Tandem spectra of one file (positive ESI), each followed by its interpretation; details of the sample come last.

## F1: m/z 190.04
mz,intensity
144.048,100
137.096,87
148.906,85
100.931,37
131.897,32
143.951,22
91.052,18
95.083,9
Likely inorganic or metal-containing ion. A better scan would help confirm this. (p = 0.78). Eluted at 6.1 min.

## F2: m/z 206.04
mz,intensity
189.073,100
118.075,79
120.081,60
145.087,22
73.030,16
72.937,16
Likely siloxane background ion. A better scan would help confirm this. (p = 0.93). Eluted at 6.1 min.

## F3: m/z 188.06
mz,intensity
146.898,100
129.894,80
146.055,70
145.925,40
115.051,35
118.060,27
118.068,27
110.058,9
Likely inorganic or metal-containing ion. A better scan would help confirm this. (p = 0.78). Eluted at 6.1 min.

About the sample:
Sample origin: Mus musculus
Instrument: ABI Sciex 5600 TripleTOF
Treatment: none (chow diet)
Material: serum
Genotype: Ahr heterozygous (Ahr+/-)
Sample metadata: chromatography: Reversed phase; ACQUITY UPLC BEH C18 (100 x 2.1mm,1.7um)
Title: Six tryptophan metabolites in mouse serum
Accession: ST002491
